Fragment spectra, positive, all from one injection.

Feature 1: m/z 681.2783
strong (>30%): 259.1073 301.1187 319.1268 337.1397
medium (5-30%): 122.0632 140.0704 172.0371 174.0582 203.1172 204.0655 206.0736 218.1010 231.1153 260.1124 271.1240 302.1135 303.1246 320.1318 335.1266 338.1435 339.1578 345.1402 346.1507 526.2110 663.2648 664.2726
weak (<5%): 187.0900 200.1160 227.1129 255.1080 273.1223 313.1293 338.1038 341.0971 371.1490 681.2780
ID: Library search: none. Ranked ion formulas (unconfirmed): C39H41N2O9+ 0.45; C31H45N4O11S+ 0.10. Precursor loses H2O to 663.2648. tR 2.4 min.

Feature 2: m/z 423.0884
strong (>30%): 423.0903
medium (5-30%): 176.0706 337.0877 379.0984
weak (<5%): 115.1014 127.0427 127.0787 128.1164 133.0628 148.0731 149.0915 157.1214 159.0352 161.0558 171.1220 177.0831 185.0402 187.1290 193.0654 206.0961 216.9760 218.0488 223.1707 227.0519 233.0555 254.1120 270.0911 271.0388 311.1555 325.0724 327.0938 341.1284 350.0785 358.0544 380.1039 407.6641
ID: C17H20NaO11+; most likely C17H20O11 as [M+Na]+. No structure assigned. A better scan would help confirm this. Confidence 0.75. tR 2.4 min.
Fragment ions: 423.0903 = C17H20NaO11+ precursor; 379.0984 = C16H20NaO9+ loss of CO2; 337.0877 = C14H18NaO8+ loss of C3H2O3; 271.0388 = C9H12NaO8+; 227.0519 = C8H12NaO6+; 193.0654 = C14H9O+; 185.0402 = C6H10NaO5+; 161.0558 = C8H10NaO2+; 157.1214 = C9H17O2+

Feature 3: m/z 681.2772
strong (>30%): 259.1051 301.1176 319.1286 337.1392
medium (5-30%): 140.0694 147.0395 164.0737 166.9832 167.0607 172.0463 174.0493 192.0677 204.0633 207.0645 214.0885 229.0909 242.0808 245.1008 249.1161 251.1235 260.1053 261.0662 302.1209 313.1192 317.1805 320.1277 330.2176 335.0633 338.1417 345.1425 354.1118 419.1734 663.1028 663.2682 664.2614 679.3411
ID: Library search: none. Ranked ion formulas (unconfirmed): C39H41N2O9+ 0.34; C34H41N4O11+ 0.12. tR 2.4 min.

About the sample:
Sample origin: Citrus sinensis
Acquired on: maXis 4G
Material: leaf
Extract: ethanol (100%)
Data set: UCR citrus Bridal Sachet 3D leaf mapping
Tags: citrus, orange, HLB, greening, leaf
MassIVE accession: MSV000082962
